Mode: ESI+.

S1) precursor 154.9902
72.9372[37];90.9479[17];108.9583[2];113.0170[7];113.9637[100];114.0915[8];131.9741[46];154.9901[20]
Likely inorganic or metal-containing ion. Observed at 8.3 min.

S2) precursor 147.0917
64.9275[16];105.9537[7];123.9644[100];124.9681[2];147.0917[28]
Likely inorganic or metal-containing ion. Observed at 8.3 min.

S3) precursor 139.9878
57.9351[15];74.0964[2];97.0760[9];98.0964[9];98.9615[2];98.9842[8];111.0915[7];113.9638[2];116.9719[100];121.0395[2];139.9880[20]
Likely nickel adduct ion: NiC4H6N2+. Observed at 8.3 min.

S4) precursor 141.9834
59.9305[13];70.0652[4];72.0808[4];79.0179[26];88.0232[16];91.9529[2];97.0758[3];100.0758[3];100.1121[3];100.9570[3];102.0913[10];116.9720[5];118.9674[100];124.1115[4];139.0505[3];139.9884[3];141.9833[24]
Likely inorganic or metal-containing ion. A better scan would help confirm this. Observed at 8.3 min.

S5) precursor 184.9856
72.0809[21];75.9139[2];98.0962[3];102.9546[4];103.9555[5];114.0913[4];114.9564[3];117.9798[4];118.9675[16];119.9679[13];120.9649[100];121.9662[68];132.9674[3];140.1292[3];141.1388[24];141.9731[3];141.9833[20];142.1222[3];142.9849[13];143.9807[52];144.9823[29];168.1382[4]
Likely inorganic or metal-containing ion. Observed at 8.3 min.

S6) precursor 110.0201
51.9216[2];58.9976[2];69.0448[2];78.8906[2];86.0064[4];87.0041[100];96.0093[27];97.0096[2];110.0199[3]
Likely magnesium adduct ion: MgC2H4N3O+. A better scan would help confirm this. Observed at 8.3 min.

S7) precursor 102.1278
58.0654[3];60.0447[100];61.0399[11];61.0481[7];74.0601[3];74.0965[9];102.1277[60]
The ion is C6H16N+. Some main peaks are unassigned, so the spectrum may be mixed. Observed at 8.4 min.

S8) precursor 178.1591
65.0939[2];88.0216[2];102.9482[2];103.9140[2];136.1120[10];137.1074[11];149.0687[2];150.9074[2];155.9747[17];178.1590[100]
Ion formula probably C12H20N+. Observed at 8.4 min.

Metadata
Species named by the depositors: Mammalia
Mass spectrometer: Q Exactive
Method: LC-MS/MS, Q Exactive, DDA
Extract: 50% methanol
Material: in vitro digested food
Data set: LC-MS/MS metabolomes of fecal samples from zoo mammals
